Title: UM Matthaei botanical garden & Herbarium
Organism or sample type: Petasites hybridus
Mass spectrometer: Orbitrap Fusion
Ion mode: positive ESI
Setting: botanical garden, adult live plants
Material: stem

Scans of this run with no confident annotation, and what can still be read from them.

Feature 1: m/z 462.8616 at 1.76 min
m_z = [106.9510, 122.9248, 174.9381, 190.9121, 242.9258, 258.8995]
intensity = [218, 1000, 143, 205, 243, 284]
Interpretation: Reads as inorganic or metal-containing ion. Estimated probability 0.80.

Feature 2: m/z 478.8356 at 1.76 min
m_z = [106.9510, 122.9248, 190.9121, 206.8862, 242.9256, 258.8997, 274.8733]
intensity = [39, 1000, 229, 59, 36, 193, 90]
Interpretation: Reads as inorganic or metal-containing ion. Estimated probability 0.80.

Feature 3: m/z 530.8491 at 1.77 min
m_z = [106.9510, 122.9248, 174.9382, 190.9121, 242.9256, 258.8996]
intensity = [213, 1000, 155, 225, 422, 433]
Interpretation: Reads as inorganic or metal-containing ion. Estimated probability 0.80.

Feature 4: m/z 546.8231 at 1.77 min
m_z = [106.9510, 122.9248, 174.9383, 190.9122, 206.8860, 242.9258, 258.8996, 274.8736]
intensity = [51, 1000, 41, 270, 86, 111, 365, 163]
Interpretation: Reads as inorganic or metal-containing ion. Estimated probability 0.80.

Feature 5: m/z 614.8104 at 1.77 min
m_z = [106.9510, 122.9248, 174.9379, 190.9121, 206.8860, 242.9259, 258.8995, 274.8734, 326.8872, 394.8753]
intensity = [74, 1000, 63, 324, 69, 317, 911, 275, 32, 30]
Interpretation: Reads as inorganic or metal-containing ion. Estimated probability 0.80.

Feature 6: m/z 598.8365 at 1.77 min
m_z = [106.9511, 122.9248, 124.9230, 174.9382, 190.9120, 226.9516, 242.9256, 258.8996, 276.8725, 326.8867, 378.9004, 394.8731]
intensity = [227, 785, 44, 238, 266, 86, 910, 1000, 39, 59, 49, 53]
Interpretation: Reads as inorganic or metal-containing ion. Estimated probability 0.80.

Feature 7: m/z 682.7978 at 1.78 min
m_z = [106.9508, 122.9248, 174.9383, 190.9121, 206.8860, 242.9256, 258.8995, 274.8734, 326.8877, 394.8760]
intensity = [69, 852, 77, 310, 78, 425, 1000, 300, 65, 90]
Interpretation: Reads as inorganic or metal-containing ion. Estimated probability 0.80.

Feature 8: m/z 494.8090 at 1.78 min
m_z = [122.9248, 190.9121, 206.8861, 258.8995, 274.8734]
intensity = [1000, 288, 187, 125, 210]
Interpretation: Reads as inorganic or metal-containing ion. Estimated probability 0.80.

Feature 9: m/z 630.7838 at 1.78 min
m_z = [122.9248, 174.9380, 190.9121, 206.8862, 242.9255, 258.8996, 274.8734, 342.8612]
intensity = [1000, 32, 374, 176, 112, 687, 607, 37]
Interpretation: Reads as inorganic or metal-containing ion. Estimated probability 0.80.

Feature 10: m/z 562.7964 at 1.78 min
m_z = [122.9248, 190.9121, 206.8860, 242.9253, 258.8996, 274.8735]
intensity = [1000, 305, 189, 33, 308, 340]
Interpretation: Reads as inorganic or metal-containing ion. Estimated probability 0.80.

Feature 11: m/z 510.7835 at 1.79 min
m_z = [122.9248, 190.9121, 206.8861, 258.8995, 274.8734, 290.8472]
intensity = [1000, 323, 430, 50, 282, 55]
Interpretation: Reads as inorganic or metal-containing ion. Estimated probability 0.80.

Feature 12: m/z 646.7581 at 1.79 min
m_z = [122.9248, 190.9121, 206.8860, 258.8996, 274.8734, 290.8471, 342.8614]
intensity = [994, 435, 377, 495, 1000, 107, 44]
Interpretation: Reads as inorganic or metal-containing ion. Estimated probability 0.80.

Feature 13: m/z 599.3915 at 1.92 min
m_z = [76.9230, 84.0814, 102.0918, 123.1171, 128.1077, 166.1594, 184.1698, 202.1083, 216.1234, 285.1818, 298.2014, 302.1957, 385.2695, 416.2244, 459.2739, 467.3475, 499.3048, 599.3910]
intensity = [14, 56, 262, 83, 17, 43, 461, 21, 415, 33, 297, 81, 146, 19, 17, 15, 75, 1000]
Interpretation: By mass alone: 166.1594 C11H20N+, 123.1171 C9H15+, 102.0918 C5H12NO+, 84.0814 C5H10N+. Tentative formulas, best first: C31H55N2O9+ (90% of fragment height).

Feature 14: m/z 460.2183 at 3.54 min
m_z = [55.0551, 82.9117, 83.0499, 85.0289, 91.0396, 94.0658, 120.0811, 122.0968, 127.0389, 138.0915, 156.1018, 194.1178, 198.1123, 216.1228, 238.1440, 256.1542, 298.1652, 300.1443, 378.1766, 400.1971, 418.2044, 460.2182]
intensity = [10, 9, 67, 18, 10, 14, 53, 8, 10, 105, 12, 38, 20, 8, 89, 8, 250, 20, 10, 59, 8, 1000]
assignment = ["", "", "C5H7O+", "C4H5O2+", "", "C6H8N+", "C8H10N+", "", "", "C8H12NO+", "C8H14NO2+", "C11H16NO2+", "C10H16NO3+", "", "C13H20NO3+", "", "C15H24NO5+", "C14H22NO6+", "", "C19H30NO8+ (loss of C2H4O2)", "", "C21H34NO10+ (precursor)"]
Interpretation: Likely formula C21H33NO10 ([M+H]+, ion C21H34NO10+). Estimated probability 0.86.

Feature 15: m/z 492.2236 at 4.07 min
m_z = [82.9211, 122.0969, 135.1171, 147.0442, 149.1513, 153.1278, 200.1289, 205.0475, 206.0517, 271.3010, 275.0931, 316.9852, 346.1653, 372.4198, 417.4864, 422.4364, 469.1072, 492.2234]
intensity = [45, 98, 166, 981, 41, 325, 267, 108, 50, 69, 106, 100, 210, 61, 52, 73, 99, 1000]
assignment = ["", "", "C10H15+", "C9H7O2+", "", "C10H17O+", "C10H18NO3+", "", "", "", "C15H15O5+", "", "C19H24NO5+", "", "", "", "", "C25H34NO9+ (precursor)"]
Interpretation: Ion formula probably C25H34NO9+. This scan alone may not settle the call. Estimated probability 0.83.

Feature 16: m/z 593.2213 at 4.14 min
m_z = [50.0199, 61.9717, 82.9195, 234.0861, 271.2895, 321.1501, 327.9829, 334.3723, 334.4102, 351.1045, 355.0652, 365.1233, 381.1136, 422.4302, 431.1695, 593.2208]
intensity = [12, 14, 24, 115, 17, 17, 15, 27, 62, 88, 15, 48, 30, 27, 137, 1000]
assignment = ["", "", "", "C11H15NaO4+•", "", "C21H21O3+", "", "", "", "C15H20NaO8+", "", "C18H21O8+", "", "", "", "C27H38NaO13+ (precursor)"]
Interpretation: Tentatively COc1cc(C(O)C(CO)Oc2c(OC)cc(CCCO)cc2OC)ccc1OC1OC(CO)C(O)C(O)C1O or a related isomer (C27H38O13, [M+Na]+). Class: Lignan glycosides. Estimated probability 0.51.
Candidates for C27H38O13 [M+Na]+, with the chance of each: 36% COc1cc(C(O)C(CO)Oc2c(OC)cc(CCCO)cc2OC)ccc1OC1OC(CO)C(O)C(O)C1O; 64% something else
